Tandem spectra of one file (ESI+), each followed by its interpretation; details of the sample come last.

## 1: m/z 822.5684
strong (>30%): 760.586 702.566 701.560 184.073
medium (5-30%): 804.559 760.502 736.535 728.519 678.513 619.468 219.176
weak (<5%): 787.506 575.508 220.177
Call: Best ion formula, uncertain: C46H81NO9P+. RT 5.2 min.

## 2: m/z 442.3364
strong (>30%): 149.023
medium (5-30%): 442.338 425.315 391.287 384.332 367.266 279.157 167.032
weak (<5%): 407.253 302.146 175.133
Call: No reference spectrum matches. Candidate ion formulas, none certain: C25H48NO3S+, score 0.10. RT 5.3 min.

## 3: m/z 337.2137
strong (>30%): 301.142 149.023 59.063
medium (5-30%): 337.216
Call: Likely metal adduct ion. RT 5.4 min.

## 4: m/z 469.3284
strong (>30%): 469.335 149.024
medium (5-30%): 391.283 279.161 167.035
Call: C28H46NaO4+; most likely C28H46O4 as [M+Na]+. No structure assigned. This ion alone may not settle the call. RT 5.4 min.
Peak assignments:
  m/z 469.335 C28H46NaO4+ (precursor)
  m/z 391.283 C22H40NaO4+
  m/z 279.161 C16H23O4+
  m/z 167.035 C8H7O4+
  m/z 149.024 C8H5O3+

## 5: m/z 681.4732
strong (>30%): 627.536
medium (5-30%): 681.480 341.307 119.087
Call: Best ion formula, uncertain: C42H65O7+. This ion alone may not settle the call. Some main peaks are unassigned, so the spectrum may be mixed. RT 6.1 min.

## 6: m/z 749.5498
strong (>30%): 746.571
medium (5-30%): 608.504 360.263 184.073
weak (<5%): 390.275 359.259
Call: Best ion formula, uncertain: C44H78O7P+. This ion alone may not settle the call. Some main peaks are unassigned, so the spectrum may be mixed. RT 6.4 min.

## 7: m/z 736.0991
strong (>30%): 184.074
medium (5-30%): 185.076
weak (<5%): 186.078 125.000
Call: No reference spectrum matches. Candidate ion formulas, none certain: C22H32N3O21P2+, score 0.42. RT 6.4 min.

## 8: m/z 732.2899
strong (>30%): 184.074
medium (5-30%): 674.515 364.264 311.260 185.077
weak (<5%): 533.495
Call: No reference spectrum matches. Candidate ion formulas, none certain: C40H43N3NaO9+, score 0.08. RT 6.5 min.

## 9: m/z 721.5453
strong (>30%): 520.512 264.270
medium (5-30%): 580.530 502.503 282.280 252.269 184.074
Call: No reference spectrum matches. Candidate ion formulas, none certain: C38H78N2O8P+, score 0.10. RT 6.8 min.

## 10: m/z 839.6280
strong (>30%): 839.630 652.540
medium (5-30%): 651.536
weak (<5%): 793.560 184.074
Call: Best ion formula, uncertain: C47H88N2O8P+. RT 6.9 min.

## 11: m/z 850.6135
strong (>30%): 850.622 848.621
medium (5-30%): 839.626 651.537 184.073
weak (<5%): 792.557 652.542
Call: Best ion formula, uncertain: C49H87NO8P+. RT 6.9 min.

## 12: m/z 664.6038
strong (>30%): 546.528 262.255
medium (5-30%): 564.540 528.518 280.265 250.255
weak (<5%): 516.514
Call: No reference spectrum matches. Candidate ion formulas, none certain: C45H78NO2+, score 0.90. Top candidate: [M+NH4]+ of C45H74O2. If C45H78NO2+: fragments: 546.528 C36H68NO2+, 528.518 C36H66NO+, 280.265 C18H34NO+, 262.255 C18H32N+, 250.255 C17H32N+. RT 6.9 min.

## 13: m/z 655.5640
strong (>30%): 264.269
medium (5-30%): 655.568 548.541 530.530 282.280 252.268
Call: Best ion formula, uncertain: C38H75N2O6+. RT 7.3 min.
Structure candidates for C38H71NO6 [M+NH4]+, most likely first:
  CCCCCCCCCCCCCC=CC(O)C(COC(=O)CCC(=O)O)NC(=O)CCCCCCCCCCCCCCC, p=0.09
  CCCCCCCCCCCCCC=CC(O)C(CO)NC(=O)CCCCCCC1C(O)CC(O)C1C=CC(O)CCCCC, p=0.04
  other, p=0.87
Peak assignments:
  m/z 655.568 C38H75N2O6+ (precursor)
  m/z 548.541 C36H70NO2+
  m/z 530.530 C36H68NO+
  m/z 282.280 C18H36NO+
  m/z 264.269 C18H34N+
  m/z 252.268 C17H34N+

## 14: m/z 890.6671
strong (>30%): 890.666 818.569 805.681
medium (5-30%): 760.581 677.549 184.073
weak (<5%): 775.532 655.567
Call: Best ion formula, uncertain: C52H93NO8P+. RT 7.4 min.

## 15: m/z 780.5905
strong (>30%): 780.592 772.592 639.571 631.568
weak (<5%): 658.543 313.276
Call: Best ion formula, uncertain: C45H83NO7P+. Class: Glycerophospholipids. RT 7.4 min.
Peak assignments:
  m/z 780.592 C45H83NO7P+ (precursor)
  m/z 639.571 C43H75O3+
  m/z 631.568 C41H75O4+
  m/z 313.276 C19H37O3+

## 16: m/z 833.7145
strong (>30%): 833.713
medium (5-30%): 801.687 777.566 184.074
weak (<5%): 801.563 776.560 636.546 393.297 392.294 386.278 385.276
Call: Best ion formula, uncertain: C47H98N2O7P+. A better scan would help confirm this. RT 7.9 min.
Peak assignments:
  m/z 833.713 C47H98N2O7P+ (precursor)
  m/z 801.687 C46H94N2O6P+
  m/z 184.074 C5H15NO4P+

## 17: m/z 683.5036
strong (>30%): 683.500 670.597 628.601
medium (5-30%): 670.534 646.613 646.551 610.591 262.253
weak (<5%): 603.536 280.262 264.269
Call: Best ion formula, uncertain: C41H72KO5+. This ion alone may not settle the call. Some main peaks are unassigned, so the spectrum may be mixed. RT 8.1 min.

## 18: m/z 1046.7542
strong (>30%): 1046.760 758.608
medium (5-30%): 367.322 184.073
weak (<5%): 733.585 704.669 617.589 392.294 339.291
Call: Best ion formula, uncertain: C64H105NO8P+. A better scan would help confirm this. RT 8.1 min.
Peak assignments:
  m/z 1046.760 C64H105NO8P+ (precursor)
  m/z 617.589 C41H77O3+
  m/z 367.322 C23H43O3+
  m/z 339.291 C21H39O3+
  m/z 184.073 C5H15NO4P+

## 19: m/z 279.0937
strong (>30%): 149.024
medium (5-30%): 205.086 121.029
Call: Composition C18H16OP+; not identified further. A better scan would help confirm this. Some main peaks are unassigned, so the spectrum may be mixed. RT 8.2 min.

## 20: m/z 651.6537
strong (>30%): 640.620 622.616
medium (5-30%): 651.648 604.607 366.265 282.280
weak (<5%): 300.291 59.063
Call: Likely inorganic or metal-containing ion. RT 8.2 min.

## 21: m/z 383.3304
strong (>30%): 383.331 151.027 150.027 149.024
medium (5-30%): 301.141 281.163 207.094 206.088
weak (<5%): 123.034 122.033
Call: Best ion formula, uncertain: C27H43O+. Possibly formed in the source. Some main peaks are unassigned, so the spectrum may be mixed. RT 8.2 min.

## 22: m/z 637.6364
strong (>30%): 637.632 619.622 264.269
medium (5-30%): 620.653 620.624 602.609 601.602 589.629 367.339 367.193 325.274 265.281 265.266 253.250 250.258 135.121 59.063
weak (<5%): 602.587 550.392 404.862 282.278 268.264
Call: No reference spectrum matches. Candidate ion formulas, none certain: C39H81N4O2+, score 0.08. RT 8.7 min.

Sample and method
Source: Mus musculus
Sex: female
Time: 1 year old
Method: QTOF positive mode
Material: retinal tissue
Data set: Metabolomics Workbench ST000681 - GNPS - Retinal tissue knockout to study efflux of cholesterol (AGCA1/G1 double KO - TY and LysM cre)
